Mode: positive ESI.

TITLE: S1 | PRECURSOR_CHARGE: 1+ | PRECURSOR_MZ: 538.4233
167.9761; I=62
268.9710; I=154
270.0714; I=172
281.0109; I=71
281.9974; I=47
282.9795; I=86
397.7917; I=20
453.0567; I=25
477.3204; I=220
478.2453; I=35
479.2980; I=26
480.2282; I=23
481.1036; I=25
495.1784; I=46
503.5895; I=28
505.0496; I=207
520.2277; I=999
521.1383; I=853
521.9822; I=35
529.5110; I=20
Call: The ion is C28H61NO6P+. This scan alone may not settle the call. Some main peaks are unassigned, so the spectrum may be mixed. Retention time: 1869 s.

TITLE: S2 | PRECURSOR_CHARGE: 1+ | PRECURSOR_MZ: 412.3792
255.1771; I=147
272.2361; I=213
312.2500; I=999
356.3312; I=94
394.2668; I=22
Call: Ion formula probably C25H50NO3+. This scan alone may not settle the call. Some main peaks are unassigned, so the spectrum may be mixed. Retention time: 1883 s.

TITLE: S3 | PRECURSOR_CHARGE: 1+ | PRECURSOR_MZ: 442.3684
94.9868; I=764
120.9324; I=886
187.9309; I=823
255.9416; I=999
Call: Ion formula probably C29H48NO2+. Retention time: 1866 s.

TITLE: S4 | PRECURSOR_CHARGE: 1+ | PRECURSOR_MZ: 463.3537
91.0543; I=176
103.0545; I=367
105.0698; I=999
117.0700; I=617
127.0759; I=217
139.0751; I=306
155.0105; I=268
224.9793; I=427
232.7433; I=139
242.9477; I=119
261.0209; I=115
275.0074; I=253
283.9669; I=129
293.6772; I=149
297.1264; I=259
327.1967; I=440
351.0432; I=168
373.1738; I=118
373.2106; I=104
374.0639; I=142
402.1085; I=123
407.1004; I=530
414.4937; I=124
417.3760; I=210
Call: Ion formula probably C27H47N2O4+. This scan alone may not settle the call. Retention time: 1895 s.

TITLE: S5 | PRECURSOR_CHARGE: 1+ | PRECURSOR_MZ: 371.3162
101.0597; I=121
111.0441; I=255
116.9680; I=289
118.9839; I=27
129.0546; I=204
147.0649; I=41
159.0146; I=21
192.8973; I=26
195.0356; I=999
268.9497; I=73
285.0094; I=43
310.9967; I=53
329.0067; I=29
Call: The ion is C22H43O4+. Some main peaks are unassigned, so the spectrum may be mixed. Retention time: 1893 s.

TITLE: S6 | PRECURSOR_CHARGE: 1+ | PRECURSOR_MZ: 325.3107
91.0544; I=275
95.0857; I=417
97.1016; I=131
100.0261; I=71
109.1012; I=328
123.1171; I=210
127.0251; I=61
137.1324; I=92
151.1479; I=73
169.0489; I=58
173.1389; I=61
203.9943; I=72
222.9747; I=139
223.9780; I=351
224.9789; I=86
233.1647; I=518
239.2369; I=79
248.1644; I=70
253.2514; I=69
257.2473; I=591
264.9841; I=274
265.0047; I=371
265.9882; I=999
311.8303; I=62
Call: Losses from the precursor: C5H8 to 257.2473. Small ions: 151.1479 C11H19+, 137.1324 C10H17+, 123.1171 C9H15+, 109.1012 C8H13+, 97.1016 C7H13+, 95.0857 C7H11+, 91.0544 C7H7+. Often a marker: 91.0544 (benzyl or tropylium); isomers are possible. No formula scored well. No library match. Retention time: 1897 s.

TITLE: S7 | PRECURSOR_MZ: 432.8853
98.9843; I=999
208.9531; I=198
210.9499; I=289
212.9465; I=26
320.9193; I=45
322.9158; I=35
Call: Likely inorganic or metal-containing ion. Estimated probability 0.80. Retention time: 1953 s.

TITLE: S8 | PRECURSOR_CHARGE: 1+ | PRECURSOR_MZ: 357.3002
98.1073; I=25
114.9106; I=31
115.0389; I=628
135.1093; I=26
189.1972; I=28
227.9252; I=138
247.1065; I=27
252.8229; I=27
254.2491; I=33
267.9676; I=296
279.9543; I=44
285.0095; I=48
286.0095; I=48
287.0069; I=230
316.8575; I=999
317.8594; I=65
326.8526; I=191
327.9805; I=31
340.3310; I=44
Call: Ion formula probably C21H41O4+. Some main peaks are unassigned, so the spectrum may be mixed. Retention time: 1935 s.

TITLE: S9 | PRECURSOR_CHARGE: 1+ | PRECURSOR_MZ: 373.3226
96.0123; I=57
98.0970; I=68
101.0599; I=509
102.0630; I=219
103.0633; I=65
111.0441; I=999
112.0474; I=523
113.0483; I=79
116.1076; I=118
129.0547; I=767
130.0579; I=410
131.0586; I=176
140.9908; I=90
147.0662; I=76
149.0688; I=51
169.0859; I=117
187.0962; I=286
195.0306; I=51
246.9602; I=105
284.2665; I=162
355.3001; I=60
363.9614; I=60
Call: Small ions: 129.0547 C6H9O3+, 116.1076 C6H14NO+, 111.0441 C6H7O2+, 101.0599 C5H9O2+, 98.0970 C6H12N+. No formula scored well. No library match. Retention time: 1840 s.

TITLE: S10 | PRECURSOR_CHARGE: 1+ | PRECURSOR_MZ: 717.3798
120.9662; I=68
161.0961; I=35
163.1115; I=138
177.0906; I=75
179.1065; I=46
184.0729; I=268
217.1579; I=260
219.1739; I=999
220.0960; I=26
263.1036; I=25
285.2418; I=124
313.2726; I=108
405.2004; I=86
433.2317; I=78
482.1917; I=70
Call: Tentative formulas, best first: C34H57N2O14+ (87% of fragment height). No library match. Retention time: 2059 s.

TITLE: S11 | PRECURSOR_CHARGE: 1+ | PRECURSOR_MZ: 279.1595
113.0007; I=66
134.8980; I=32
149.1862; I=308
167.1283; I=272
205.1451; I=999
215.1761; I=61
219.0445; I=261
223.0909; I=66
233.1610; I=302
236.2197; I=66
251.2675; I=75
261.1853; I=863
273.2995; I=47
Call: The ion is C16H23O4+. This scan alone may not settle the call. Retention time: 1887 s.

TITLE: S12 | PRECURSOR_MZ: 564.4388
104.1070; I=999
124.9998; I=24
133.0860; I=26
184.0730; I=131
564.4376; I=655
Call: C30H63NO6P+; most likely C30H62NO6P as [M+H]+. No structure assigned. Class: Glycerophospholipids. Estimated probability 0.93. Retention time: 1912 s.
Peak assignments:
- 104.1070 = C5H14NO+
- 184.0730 = C5H15NO4P+
- 564.4376 = C30H63NO6P+ (precursor)

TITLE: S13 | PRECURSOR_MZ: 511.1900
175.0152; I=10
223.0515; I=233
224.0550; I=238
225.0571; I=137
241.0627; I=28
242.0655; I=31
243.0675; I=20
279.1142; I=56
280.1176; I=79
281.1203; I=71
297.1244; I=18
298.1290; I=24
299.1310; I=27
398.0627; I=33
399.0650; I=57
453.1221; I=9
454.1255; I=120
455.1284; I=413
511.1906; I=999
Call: Losses from the precursor: C4H8 to 455.1284. Tentative formulas, best first: C27H31N2O6S+ (85% of fragment height). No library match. Retention time: 2008 s.

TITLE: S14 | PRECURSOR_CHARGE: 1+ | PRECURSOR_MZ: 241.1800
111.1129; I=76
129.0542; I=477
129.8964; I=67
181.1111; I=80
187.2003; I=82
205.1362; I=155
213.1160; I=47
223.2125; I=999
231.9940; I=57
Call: Ion formula probably C14H25O3+. This scan alone may not settle the call. Some main peaks are unassigned, so the spectrum may be mixed. Retention time: 1844 s.

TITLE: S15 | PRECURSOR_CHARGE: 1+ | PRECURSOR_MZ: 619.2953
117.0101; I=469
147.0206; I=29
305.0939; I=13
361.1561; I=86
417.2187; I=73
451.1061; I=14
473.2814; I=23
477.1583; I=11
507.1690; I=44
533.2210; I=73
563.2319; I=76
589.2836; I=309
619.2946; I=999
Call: Losses from the precursor: CH2O to 589.2836, C4H8 to 563.2319. Tentative formulas, best first: C33H49O7P2+ (100% of fragment height). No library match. Retention time: 1834 s.

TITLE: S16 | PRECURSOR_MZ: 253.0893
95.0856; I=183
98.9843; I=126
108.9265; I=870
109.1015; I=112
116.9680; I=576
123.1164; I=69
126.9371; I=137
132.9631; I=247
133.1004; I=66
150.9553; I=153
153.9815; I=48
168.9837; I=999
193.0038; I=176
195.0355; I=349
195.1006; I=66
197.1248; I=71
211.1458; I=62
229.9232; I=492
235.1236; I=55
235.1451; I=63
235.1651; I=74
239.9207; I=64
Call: Small ions: 133.1004 C10H13+, 123.1164 C9H15+, 109.1015 C8H13+, 95.0856 C7H11+. No formula scored well. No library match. Retention time: 1919 s.

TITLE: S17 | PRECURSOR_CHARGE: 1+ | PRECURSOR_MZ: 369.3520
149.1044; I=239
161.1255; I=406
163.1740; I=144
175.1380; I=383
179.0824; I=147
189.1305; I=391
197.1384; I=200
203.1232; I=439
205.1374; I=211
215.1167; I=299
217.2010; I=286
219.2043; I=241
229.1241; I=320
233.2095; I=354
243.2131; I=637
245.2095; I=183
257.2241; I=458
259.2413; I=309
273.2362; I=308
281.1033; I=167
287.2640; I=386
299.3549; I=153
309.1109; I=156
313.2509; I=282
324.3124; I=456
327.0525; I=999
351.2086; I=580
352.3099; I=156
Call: The ion is C27H45+. This scan alone may not settle the call. Some main peaks are unassigned, so the spectrum may be mixed. Retention time: 1962 s.

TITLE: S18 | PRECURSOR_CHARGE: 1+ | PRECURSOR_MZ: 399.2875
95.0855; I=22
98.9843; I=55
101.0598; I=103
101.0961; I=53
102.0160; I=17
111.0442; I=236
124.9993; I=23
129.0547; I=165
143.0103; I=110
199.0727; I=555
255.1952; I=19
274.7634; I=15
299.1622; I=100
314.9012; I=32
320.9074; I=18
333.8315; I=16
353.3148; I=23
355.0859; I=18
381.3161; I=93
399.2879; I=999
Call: Small ions: 129.0547 C6H9O3+, 111.0442 C6H7O2+, 101.0961 C6H13O+, 101.0598 C5H9O2+. Tentative formulas, best first: C24H40NaO3+ (73% of fragment height). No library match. Retention time: 1907 s.

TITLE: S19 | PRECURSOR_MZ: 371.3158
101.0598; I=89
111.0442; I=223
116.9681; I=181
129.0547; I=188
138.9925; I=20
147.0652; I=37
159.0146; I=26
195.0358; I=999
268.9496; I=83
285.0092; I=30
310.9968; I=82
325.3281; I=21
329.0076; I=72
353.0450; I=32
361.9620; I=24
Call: The ion is C22H43O4+. Some main peaks are unassigned, so the spectrum may be mixed. Retention time: 1966 s.

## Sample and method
Source: Homo sapiens
MS platform: LTQ Orbitrap Velos
This injection: extract: MPLEx chloroform/methanol, organic phase (lipids); strain: Calu-3; method: lipidomics LC-MS/MS, positive mode, C18 column, LTQ Orbitrap Velos; material: cultured lung cells, lipid extract; time: 12 h; treatment: mock infection
Title: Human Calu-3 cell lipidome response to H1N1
Tags: omics, lipidomics, H7N9
